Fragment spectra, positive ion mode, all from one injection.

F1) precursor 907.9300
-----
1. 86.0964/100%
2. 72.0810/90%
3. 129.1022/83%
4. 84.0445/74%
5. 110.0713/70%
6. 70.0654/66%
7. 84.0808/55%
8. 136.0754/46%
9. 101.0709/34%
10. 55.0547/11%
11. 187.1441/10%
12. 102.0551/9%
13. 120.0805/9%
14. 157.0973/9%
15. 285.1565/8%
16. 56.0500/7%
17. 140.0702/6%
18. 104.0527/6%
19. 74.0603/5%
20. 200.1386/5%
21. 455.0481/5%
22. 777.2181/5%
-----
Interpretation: Low-mass fragments fit 157.0973 C7H13N2O2+, 140.0702 C7H10NO2+, 136.0754 C8H10NO+, 129.1022 C6H13N2O+, 120.0805 C8H10N+, 110.0713 C5H8N3+, 102.0551 C4H8NO2+, 101.0709 C4H9N2O+, 86.0964 C5H12N+, 84.0808 C5H10N+, 84.0445 C4H6NO+, 74.0603 C3H8NO+, 72.0810 C4H10N+, 70.0654 C4H8N+, 55.0547 C4H7+. Commonly read as 136.0754 (tyrosine immonium), 110.0713 (histidine immonium), 86.0964 (leucine or isoleucine immonium), though other structures fit. Observed at 4.0 min.

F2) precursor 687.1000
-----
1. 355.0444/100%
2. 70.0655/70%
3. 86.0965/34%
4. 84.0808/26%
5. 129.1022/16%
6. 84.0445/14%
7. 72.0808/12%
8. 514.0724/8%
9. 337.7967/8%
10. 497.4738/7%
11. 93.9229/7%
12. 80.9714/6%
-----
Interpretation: Low-mass fragments fit 129.1022 C6H13N2O+, 86.0965 C5H12N+, 84.0808 C5H10N+, 84.0445 C4H6NO+, 72.0808 C4H10N+, 70.0655 C4H8N+. Commonly read as 86.0965 (leucine or isoleucine immonium), 84.0808 (lysine or pipecolate immonium), 70.0655 (proline immonium), though other structures fit. Observed at 3.6 min.

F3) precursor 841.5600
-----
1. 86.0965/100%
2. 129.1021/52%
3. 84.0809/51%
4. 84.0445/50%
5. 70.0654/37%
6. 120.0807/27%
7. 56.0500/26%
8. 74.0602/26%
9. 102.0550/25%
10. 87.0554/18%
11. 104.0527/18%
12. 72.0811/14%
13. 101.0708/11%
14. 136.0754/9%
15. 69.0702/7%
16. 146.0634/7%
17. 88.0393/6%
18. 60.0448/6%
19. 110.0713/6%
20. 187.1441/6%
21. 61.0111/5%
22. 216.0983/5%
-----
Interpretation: Low-mass fragments fit 136.0754 C8H10NO+, 129.1021 C6H13N2O+, 120.0807 C8H10N+, 110.0713 C5H8N3+, 102.0550 C4H8NO2+, 101.0708 C4H9N2O+, 88.0393 C3H6NO2+, 87.0554 C3H7N2O+, 86.0965 C5H12N+, 84.0809 C5H10N+, 84.0445 C4H6NO+, 74.0602 C3H8NO+, 72.0811 C4H10N+, 70.0654 C4H8N+, 69.0702 C5H9+, 60.0448 C2H6NO+, 56.0500 C3H6N+. Commonly read as 120.0807 (phenylalanine immonium), 86.0965 (leucine or isoleucine immonium), 84.0809 (lysine or pipecolate immonium), though other structures fit. Observed at 4.2 min.

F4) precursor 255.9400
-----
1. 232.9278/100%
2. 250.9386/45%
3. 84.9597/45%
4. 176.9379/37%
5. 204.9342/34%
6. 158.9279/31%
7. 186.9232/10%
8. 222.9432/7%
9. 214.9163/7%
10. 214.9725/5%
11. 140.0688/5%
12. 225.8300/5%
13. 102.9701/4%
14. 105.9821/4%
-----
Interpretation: Likely inorganic or metal-containing ion. (p = 0.80). Observed at 3.5 min.

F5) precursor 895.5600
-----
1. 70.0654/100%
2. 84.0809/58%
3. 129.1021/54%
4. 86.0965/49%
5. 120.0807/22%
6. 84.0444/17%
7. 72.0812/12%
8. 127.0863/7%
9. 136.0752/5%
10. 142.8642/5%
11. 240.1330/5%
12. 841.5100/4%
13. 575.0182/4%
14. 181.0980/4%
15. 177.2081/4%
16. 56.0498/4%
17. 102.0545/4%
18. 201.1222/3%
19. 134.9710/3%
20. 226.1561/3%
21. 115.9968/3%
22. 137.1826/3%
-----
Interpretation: Low-mass fragments fit 136.0752 C8H10NO+, 129.1021 C6H13N2O+, 127.0863 C6H11N2O+, 120.0807 C8H10N+, 86.0965 C5H12N+, 84.0809 C5H10N+, 84.0444 C4H6NO+, 72.0812 C4H10N+, 70.0654 C4H8N+. Commonly read as 120.0807 (phenylalanine immonium), 86.0965 (leucine or isoleucine immonium), 84.0809 (lysine or pipecolate immonium), though other structures fit. Observed at 3.9 min.

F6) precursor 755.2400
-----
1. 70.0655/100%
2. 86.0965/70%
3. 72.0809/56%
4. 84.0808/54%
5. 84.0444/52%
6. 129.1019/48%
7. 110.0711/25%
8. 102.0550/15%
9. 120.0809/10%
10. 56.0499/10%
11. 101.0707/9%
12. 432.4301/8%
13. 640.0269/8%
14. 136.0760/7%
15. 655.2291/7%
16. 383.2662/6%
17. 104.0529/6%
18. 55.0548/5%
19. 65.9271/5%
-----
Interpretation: Low-mass fragments fit 136.0760 C8H10NO+, 129.1019 C6H13N2O+, 120.0809 C8H10N+, 110.0711 C5H8N3+, 102.0550 C4H8NO2+, 101.0707 C4H9N2O+, 86.0965 C5H12N+, 84.0808 C5H10N+, 84.0444 C4H6NO+, 72.0809 C4H10N+, 70.0655 C4H8N+, 56.0499 C3H6N+. Commonly read as 110.0711 (histidine immonium), 86.0965 (leucine or isoleucine immonium), 84.0808 (lysine or pipecolate immonium), though other structures fit. Observed at 4.0 min.

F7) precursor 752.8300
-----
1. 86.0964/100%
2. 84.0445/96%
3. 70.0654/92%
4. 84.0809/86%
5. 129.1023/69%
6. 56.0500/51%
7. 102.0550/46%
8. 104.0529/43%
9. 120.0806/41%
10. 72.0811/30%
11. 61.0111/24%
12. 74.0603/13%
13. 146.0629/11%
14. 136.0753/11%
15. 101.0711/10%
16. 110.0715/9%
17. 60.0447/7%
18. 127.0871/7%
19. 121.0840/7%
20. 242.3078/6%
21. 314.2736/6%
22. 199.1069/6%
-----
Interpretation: Low-mass fragments fit 136.0753 C8H10NO+, 129.1023 C6H13N2O+, 120.0806 C8H10N+, 110.0715 C5H8N3+, 102.0550 C4H8NO2+, 101.0711 C4H9N2O+, 86.0964 C5H12N+, 84.0809 C5H10N+, 84.0445 C4H6NO+, 74.0603 C3H8NO+, 72.0811 C4H10N+, 70.0654 C4H8N+, 60.0447 C2H6NO+, 56.0500 C3H6N+. Commonly read as 120.0806 (phenylalanine immonium), 86.0964 (leucine or isoleucine immonium), 84.0809 (lysine or pipecolate immonium), though other structures fit. Observed at 4.3 min.

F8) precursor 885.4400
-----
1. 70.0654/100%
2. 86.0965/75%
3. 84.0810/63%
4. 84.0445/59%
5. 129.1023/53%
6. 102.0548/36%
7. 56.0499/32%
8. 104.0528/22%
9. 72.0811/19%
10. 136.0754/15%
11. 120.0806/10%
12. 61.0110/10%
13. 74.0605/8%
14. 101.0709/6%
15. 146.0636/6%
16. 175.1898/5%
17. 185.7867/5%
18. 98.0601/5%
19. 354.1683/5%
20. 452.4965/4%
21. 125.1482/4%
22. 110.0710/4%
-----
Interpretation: Low-mass fragments fit 136.0754 C8H10NO+, 129.1023 C6H13N2O+, 120.0806 C8H10N+, 102.0548 C4H8NO2+, 101.0709 C4H9N2O+, 86.0965 C5H12N+, 84.0810 C5H10N+, 84.0445 C4H6NO+, 74.0605 C3H8NO+, 72.0811 C4H10N+, 70.0654 C4H8N+, 56.0499 C3H6N+. Commonly read as 136.0754 (tyrosine immonium), 86.0965 (leucine or isoleucine immonium), 84.0810 (lysine or pipecolate immonium), though other structures fit. Observed at 4.3 min.

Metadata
Source: Mus musculus
MS platform: Q Exactive
Preparation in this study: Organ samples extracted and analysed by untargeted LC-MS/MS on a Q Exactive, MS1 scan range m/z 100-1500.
Sex: female
Data set: ABX 3D Mouse Plates 22-28
Tags: 3DMouse
